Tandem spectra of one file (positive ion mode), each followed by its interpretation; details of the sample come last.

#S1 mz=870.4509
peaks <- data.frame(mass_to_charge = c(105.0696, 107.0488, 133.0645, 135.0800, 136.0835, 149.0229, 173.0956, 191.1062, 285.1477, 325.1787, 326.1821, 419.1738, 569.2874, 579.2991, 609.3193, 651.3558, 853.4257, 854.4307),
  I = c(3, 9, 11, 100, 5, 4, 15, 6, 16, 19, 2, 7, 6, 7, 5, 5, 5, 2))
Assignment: Ion formula probably C54H64NO9+. This scan alone may not settle the call. Estimated probability 0.71. It comes off at 8.2 min.
Peak formulas, by exact mass: m/z 107.0488 C7H7O+ | m/z 133.0645 C9H9O+ | m/z 135.0800 C9H11O+ | m/z 149.0229 C8H5O3+ | m/z 173.0956 C12H13O+ | m/z 191.1062 C12H15O2+ | m/z 285.1477 C18H21O3+ | m/z 325.1787 C21H25O3+ | m/z 569.2874 C36H41O6+ | m/z 609.3193 C39H45O6+ | m/z 853.4257 C54H61O9+
Candidates for C54H60O9 [M+NH4]+, with the chance of each: CC1(C)c2ccc(cc2)OCC(O)COc2ccc(cc2)C(C)(C)c2ccc(cc2)OCC(O)COc2ccc(cc2)C(C)(C)c2ccc(cc2)OCC(O)COc2ccc1cc2 0.10 | CC(C)(c1ccc(O)cc1)c1ccc(OCC(O)COc2ccc(C(C)(C)c3ccc(OCC(O)COc4ccc(C(C)(C)c5ccc(OCC6CO6)cc5)cc4)cc3)cc2)cc1 (in silico) 0.04 | other 0.86

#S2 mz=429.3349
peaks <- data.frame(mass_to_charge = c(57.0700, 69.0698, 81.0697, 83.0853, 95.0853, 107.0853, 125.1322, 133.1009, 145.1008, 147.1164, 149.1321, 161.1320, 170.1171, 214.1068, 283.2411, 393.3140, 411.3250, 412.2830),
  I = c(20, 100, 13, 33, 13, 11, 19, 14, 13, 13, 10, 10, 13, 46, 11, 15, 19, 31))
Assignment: Likely formula C28H44O3 ([M+H]+, ion C28H45O3+). Estimated probability 0.76. It comes off at 8.2 min.
Peak formulas, by exact mass: m/z 57.0700 C4H9+ | m/z 69.0698 C5H9+ | m/z 81.0697 C6H9+ | m/z 83.0853 C6H11+ | m/z 95.0853 C7H11+ | m/z 107.0853 C8H11+ | m/z 125.1322 C9H17+ | m/z 133.1009 C10H13+ | m/z 145.1008 C11H13+ | m/z 147.1164 C11H15+ | m/z 149.1321 C11H17+ | m/z 161.1320 C12H17+ | m/z 283.2411 C21H31+ | m/z 393.3140 C28H41O+ | m/z 411.3250 C28H43O2+
Candidates for C28H44O3 [M+H]+, with the chance of each: Ergosterol peroxide, CC(C)C(C)C=CC(C)C1CCC2C1(C)CCC1C23C=CC2(CC(O)CCC12C)OO3 0.16 | 3beta,5alpha-dihydroxyergosta-7,22-dien-6-one, CC(C)C(C)C=CC(C)C1CCC2C3=CC(=O)C4(O)CC(O)CCC4(C)C3CCC21C 0.06 | other 0.78

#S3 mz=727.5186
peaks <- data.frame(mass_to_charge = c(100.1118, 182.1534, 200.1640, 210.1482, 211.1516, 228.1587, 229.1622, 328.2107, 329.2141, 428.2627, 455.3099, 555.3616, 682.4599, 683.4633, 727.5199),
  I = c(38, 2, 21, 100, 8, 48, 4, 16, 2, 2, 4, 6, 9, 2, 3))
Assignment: Ion formula probably C38H71N4O9+. Estimated probability 0.59. It comes off at 8.2 min.
Peak formulas, by exact mass: m/z 100.1118 C6H14N+ | m/z 200.1640 C11H22NO2+ | m/z 210.1482 C12H20NO2+ | m/z 228.1587 C12H22NO3+ | m/z 328.2107 C17H30NO5+ | m/z 455.3099 C24H43N2O6+ | m/z 555.3616 C29H51N2O8+ | m/z 682.4599 C36H64N3O9+ | m/z 727.5199 precursor

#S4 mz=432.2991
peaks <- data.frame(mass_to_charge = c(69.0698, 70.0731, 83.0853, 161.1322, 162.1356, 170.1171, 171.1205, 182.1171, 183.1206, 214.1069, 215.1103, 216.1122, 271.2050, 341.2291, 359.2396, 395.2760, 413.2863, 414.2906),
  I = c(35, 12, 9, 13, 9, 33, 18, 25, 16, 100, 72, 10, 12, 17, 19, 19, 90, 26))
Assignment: By mass alone: 170.1171 C9H16NO2+, 161.1322 C12H17+, 83.0853 C6H11+, 69.0698 C5H9+. It comes off at 8.2 min.

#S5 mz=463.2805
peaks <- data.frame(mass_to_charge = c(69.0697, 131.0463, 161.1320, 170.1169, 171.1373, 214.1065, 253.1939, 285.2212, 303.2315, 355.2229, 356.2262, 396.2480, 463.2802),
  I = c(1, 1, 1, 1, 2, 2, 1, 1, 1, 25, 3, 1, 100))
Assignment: Likely formula C28H40O4 ([M+Na]+, ion C28H40NaO4+). Estimated probability 0.73. It comes off at 8.2 min.
Peak formulas, by exact mass: m/z 171.1373 C10H19O2+ | m/z 355.2229 C21H32NaO3+ | m/z 463.2802 precursor
Candidates for C28H40O4 [M+Na]+, with the chance of each: Jiangxienone, CC(C)C(C)C=CC(C)C1CCC2C(=CC(=O)OC3(C)CCC=CC3=O)C(=O)CCC21C 0.48 | other 0.52

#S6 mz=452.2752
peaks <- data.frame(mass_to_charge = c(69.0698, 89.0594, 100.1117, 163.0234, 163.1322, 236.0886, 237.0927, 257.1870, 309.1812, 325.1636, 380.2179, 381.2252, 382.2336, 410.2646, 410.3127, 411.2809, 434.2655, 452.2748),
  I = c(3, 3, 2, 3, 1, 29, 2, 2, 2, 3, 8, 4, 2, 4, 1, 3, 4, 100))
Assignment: Likely formula C26H39NO4 ([M+Na]+, ion C26H39NNaO4+). Estimated probability 0.75. It comes off at 8.3 min.
Peak formulas, by exact mass: m/z 69.0698 C5H9+ | m/z 100.1117 C6H14N+ | m/z 163.0234 C6H6NNaO3+• | m/z 163.1322 C8H19O3+ | m/z 236.0886 C10H15NNaO4+ | m/z 257.1870 C16H26NaO+ | m/z 309.1812 C19H26NaO2+ | m/z 325.1636 C18H24NNaO3+• | m/z 380.2179 C22H31NNaO3+ | m/z 381.2252 C22H32NNaO3+• | m/z 382.2336 C22H33NNaO3+ | m/z 410.2646 C24H37NNaO3+ | m/z 434.2655 C26H37NNaO3+ | m/z 452.2748 precursor

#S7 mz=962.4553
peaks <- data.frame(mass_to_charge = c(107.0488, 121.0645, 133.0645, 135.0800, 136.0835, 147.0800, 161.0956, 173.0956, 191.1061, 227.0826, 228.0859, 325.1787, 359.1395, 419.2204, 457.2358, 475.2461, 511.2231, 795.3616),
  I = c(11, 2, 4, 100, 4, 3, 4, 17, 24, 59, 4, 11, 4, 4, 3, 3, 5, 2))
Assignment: By mass alone: 135.0800 C9H11O+, 107.0488 C7H7O+. It comes off at 8.3 min.

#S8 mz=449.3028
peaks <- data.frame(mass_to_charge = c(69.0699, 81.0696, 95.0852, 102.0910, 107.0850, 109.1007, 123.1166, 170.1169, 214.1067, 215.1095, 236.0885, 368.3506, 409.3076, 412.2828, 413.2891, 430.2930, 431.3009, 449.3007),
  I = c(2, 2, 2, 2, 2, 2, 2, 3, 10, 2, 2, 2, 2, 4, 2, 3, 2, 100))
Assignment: Ion formula probably C28H42NaO3+. This ion alone may not settle the call. It comes off at 8.3 min.

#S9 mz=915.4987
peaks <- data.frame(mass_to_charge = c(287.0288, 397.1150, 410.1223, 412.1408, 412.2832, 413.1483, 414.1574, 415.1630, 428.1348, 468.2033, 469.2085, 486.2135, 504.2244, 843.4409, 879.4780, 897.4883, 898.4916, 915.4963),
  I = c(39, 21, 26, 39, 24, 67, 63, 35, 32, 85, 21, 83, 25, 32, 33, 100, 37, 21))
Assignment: Neutral losses: H2O to 897.4883, 2 H2O to 879.4780. It comes off at 8.3 min.

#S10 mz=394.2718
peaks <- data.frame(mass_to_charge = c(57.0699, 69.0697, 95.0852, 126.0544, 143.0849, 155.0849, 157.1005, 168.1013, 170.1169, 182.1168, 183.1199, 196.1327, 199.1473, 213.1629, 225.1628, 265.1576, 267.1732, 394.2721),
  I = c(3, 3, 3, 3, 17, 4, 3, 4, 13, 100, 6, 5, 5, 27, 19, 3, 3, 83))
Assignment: Ion formula probably C26H36NO2+. Estimated probability 0.64. It comes off at 8.3 min.
Peak formulas, by exact mass: m/z 143.0849 C11H11+ | m/z 168.1013 C9H14NO2+ | m/z 170.1169 C9H16NO2+ | m/z 182.1168 C10H16NO2+ | m/z 196.1327 C11H18NO2+ | m/z 199.1473 C15H19+ | m/z 213.1629 C16H21+ | m/z 225.1628 C17H21+ | m/z 394.2721 precursor

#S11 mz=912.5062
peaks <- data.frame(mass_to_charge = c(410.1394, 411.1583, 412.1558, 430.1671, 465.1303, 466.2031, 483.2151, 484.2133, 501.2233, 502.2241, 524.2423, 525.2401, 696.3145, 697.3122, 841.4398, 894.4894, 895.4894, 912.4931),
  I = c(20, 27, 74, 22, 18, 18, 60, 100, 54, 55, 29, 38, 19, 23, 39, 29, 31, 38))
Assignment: Unknown. It comes off at 8.3 min.

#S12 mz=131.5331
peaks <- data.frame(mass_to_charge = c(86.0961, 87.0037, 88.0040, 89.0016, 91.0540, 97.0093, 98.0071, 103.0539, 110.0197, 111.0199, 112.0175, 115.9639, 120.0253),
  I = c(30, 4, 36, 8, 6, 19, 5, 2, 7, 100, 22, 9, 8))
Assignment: Unknown. It comes off at 8.3 min.

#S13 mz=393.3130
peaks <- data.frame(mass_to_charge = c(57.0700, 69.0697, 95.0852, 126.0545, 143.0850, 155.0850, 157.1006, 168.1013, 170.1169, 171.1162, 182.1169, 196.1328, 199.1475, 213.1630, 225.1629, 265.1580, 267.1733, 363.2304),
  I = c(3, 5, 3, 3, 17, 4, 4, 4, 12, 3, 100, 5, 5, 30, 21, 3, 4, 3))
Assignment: By mass alone: 170.1169 C9H16NO2+, 143.0850 C11H11+. It comes off at 8.4 min.

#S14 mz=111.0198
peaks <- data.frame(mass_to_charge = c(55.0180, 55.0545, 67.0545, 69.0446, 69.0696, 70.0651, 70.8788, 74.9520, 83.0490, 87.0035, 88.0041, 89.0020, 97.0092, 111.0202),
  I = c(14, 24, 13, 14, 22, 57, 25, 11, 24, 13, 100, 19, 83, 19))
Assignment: By mass alone: 55.0180 C3H3O+. It comes off at 8.4 min.

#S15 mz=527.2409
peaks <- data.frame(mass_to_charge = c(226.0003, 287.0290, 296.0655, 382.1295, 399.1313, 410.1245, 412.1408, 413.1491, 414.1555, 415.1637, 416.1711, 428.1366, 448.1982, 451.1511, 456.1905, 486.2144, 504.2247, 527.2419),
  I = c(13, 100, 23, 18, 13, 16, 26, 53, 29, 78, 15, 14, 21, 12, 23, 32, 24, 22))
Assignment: Formula candidates: C25H39N2O8S+, score 0.13. It comes off at 8.4 min.

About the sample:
Sample origin: Alternaria
MS platform: Q Exactive
Method: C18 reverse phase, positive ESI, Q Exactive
Material: fungal culture extract
Time: 3 weeks
Extract: ethyl acetate
Title: Chemical and Genetic Fungal Diversity
Tags: LCMS, ALTERNARIA
